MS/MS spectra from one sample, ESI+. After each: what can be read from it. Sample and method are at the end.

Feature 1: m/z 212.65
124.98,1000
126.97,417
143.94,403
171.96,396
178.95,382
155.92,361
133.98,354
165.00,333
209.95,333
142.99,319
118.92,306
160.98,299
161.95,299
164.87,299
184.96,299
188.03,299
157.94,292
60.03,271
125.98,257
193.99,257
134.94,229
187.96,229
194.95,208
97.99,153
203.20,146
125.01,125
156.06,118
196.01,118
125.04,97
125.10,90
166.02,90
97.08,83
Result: Likely inorganic or metal-containing ion. Estimated probability 0.65. RT = 28.3 min

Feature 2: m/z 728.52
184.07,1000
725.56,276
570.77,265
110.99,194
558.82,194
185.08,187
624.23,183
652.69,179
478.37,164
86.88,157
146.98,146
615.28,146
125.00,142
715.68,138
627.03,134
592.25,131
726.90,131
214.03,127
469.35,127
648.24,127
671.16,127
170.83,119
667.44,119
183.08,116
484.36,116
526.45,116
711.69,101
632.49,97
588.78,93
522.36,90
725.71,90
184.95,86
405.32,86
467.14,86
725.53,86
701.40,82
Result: Ion C40H75NO8P+, likely [M+H]+ of C40H74NO8P; structure open. RT = 28.6 min

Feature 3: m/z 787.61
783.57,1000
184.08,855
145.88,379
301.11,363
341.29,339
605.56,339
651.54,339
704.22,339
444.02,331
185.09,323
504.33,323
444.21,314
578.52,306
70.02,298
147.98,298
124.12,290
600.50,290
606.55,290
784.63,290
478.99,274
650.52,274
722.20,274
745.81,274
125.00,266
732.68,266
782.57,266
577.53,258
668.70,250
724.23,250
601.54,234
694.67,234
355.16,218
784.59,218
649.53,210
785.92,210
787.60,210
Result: Tentative composition C44H85NO8P+. The selected precursor is its M+1 isotope peak. RT = 29.0 min

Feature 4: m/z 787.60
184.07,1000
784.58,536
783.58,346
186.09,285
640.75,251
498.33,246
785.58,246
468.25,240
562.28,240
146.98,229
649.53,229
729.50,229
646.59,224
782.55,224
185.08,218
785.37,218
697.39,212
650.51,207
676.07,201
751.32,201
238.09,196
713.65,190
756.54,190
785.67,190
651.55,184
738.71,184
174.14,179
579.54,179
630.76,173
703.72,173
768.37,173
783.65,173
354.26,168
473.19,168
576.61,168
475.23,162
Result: Tentative composition C44H85NO8P+. The selected precursor is its M+1 isotope peak. RT = 29.0 min

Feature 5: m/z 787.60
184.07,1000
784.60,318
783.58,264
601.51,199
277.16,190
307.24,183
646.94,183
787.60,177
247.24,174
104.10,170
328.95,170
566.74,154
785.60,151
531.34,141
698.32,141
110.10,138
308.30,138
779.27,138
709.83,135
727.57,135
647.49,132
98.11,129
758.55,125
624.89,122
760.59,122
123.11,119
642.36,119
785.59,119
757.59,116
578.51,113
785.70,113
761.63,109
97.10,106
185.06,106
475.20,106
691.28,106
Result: Tentative composition C44H85NO8P+. The selected precursor is its M+1 isotope peak. RT = 31.1 min

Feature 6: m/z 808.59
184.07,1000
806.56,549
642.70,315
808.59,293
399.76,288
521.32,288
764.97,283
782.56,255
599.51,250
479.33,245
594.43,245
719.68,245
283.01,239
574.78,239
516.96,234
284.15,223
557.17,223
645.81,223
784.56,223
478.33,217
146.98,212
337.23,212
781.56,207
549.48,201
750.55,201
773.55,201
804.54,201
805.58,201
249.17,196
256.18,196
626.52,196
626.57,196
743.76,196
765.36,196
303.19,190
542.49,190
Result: Tentative composition C44H84NNaO8P+. This ion alone may not settle the call. Estimated probability 0.57. RT = 32.6 min

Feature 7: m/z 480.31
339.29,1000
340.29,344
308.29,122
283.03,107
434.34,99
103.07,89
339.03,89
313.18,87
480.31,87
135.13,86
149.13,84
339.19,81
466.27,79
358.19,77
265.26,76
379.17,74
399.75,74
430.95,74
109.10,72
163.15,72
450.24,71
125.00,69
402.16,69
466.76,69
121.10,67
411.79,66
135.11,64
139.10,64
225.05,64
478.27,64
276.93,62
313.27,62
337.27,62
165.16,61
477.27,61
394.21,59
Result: Probably LPE 18:1, C23H46NO7P, as [M+H]+. Estimated probability 0.74. RT = 33.9 min

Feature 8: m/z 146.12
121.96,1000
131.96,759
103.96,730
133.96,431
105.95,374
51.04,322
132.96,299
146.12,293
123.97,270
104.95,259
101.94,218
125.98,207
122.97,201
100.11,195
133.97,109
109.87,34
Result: Likely inorganic or metal-containing ion. Estimated probability 0.80. RT = 34.1 min

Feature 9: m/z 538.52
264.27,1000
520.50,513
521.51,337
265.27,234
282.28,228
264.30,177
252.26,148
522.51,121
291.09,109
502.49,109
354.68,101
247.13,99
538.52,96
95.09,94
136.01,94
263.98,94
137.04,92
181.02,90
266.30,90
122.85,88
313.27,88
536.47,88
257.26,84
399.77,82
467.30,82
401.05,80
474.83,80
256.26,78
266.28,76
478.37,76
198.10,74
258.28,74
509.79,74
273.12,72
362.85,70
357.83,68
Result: Probably Cer 34:1;O2, C34H67NO3, as [M+H]+. Estimated probability 0.90. RT = 35.2 min

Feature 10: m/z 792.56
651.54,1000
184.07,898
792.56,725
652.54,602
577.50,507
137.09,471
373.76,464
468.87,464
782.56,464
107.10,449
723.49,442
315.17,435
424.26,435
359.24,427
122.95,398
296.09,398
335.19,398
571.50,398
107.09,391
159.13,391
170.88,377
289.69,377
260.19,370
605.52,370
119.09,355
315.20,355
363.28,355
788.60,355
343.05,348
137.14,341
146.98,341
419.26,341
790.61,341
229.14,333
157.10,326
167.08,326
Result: Tentative composition C45H79NO8P+. RT = 35.3 min

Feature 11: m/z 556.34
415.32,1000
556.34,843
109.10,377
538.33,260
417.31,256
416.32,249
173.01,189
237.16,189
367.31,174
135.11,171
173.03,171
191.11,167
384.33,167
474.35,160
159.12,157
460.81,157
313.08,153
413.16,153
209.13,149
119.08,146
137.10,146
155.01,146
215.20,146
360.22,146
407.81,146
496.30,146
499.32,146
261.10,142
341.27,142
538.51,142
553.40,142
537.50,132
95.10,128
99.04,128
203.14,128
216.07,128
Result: Probably LPE 24:5, C29H50NO7P, as [M+H]+. Estimated probability 0.74. RT = 36.5 min

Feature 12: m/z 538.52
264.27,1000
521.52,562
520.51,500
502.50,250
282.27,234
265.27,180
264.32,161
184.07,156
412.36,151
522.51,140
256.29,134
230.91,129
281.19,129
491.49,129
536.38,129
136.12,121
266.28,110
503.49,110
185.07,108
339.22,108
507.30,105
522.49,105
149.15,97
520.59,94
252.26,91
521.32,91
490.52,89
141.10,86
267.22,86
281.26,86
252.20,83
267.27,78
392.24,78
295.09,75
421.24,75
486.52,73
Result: Probably Cer 34:1;O2, C34H67NO3, as [M+H]+. RT = 36.6 min

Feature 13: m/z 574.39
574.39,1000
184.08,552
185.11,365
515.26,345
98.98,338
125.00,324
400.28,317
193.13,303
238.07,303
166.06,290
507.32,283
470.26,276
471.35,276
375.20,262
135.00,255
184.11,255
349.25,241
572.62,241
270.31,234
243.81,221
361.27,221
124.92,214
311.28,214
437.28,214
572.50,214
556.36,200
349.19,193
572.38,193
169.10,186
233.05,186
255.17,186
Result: Tentatively the lipid LPC 22:3 (C30H56NO7P, [M+H]+). RT = 37.6 min

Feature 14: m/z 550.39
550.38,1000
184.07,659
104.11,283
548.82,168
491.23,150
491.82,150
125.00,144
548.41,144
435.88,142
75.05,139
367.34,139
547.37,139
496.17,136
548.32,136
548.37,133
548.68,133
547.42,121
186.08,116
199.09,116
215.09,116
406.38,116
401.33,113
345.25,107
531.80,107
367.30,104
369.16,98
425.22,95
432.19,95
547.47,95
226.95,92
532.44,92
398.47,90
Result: Tentatively the lipid LPC 20:1 or its isomer PC O-20:1 (C28H56NO7P, [M+H]+). RT = 38.5 min

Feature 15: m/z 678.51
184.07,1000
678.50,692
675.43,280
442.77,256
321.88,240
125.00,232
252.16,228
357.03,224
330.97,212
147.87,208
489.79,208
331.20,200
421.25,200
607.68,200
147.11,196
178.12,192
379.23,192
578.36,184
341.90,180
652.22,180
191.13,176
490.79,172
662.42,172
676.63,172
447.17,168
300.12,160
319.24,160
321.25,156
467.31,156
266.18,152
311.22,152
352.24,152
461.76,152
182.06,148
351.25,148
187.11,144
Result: Ion C36H73NO8P+, likely [M+H]+ of C36H72NO8P; structure open. RT = 39.7 min

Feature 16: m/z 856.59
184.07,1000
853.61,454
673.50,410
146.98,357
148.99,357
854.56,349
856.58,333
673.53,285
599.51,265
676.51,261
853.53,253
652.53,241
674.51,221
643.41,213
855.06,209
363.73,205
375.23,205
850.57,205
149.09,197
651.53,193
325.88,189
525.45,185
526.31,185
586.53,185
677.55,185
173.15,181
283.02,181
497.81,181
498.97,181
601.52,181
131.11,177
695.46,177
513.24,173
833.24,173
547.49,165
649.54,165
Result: Tentative composition C50H83NO8P+. Estimated probability 0.57. RT = 40.0 min

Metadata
Species: Mus musculus
Mass spectrometer: maXis
This injection: material: brain
Data set: Autism MIA mouse model 20140808
